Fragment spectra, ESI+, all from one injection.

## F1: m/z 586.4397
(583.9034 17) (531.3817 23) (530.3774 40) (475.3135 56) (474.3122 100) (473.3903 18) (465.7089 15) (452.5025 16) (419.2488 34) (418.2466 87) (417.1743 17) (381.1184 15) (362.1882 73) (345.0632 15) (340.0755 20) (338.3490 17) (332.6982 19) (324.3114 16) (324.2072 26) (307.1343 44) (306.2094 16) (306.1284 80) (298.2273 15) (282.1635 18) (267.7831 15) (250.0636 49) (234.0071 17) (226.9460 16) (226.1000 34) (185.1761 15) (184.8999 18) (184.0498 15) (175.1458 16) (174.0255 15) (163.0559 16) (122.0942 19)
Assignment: Ion formula probably C36H61NO3P+. This scan alone may not settle the call. tR 8.7 min.

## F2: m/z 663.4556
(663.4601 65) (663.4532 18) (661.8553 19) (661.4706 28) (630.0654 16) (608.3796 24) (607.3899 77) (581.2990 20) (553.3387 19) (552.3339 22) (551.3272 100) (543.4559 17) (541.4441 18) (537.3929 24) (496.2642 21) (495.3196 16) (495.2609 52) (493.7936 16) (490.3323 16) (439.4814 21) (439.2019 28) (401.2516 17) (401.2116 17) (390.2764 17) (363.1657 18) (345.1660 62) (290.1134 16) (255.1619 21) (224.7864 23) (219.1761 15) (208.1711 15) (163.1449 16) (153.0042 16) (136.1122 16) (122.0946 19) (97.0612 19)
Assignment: Ion formula probably C42H64O4P+. tR 8.9 min.

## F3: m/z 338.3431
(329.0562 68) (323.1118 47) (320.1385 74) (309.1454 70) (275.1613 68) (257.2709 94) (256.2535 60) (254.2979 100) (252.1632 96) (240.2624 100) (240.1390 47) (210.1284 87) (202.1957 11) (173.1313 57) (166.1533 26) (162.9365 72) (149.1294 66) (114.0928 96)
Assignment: Ion formula probably C22H44NO+. This scan alone may not settle the call. Much of the strong signal is not assigned to this ion. tR 9.0 min.

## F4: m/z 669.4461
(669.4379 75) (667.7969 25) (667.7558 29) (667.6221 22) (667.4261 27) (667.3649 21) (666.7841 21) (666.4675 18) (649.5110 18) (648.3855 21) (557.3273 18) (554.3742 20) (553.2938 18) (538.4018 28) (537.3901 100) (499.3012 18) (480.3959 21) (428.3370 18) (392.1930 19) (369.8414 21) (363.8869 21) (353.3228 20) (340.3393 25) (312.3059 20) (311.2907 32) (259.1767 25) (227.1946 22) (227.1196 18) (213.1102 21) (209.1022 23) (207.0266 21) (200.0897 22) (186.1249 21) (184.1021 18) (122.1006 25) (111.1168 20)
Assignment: Ion formula probably C42H63NaO3P+. This ion alone may not settle the call. tR 9.0 min.

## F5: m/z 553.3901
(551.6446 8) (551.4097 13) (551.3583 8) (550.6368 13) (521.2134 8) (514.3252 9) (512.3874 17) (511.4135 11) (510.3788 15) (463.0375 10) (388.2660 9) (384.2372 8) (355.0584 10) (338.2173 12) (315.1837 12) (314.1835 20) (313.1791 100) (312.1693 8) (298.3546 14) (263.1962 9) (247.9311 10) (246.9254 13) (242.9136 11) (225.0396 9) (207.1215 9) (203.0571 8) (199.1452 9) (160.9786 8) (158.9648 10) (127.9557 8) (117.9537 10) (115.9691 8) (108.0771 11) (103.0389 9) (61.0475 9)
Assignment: Ion formula probably C30H58NaO5S+. This scan alone may not settle the call. tR 9.1 min.

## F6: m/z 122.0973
(122.0952 17)(precursor) (120.0816 12) (107.0722 100) (106.0652 65)(C7H8N+ loss of CH4) (105.0610 17) (93.9840 23) (93.0601 20) (92.0495 31)(C6H6N+ loss of C2H6) (44.9539 17)
Assignment: Ion formula probably C8H12N+. This scan alone may not settle the call. tR 9.1 min.

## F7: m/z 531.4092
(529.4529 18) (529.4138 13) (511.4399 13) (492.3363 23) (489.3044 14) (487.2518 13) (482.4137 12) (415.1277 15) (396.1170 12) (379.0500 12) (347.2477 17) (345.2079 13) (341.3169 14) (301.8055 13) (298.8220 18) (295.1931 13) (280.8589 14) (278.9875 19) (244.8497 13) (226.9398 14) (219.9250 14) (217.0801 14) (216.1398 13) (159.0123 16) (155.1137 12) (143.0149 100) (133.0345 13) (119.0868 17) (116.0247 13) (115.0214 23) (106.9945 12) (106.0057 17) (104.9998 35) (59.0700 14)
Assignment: Ion formula probably C30H59O5S+. This scan alone may not settle the call. tR 9.1 min.

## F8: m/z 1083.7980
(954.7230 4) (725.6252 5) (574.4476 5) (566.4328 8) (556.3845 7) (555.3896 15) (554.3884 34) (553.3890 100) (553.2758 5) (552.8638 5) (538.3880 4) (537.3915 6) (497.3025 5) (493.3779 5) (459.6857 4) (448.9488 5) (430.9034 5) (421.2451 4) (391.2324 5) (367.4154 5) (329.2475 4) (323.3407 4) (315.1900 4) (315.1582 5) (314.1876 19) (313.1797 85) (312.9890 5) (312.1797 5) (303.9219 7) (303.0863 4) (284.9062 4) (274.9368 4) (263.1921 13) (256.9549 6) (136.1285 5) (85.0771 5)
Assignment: Ion formula probably C60H116NaO10S2+. This ion alone may not settle the call. Much of the strong signal is not assigned to this ion. tR 9.1 min.

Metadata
Instrument: maXis
Study design: A library of known pharmacologically active compounds was pooled by plate row and analysed by LC-MS/MS to build reference spectra for a spectral library. Each run holds a pool of compounds from one library stock plate, with no biological comparison.
Dose: 10 µM
Extract: methanol
Run type: standard
Study: NIH Pharmacologically Active Library
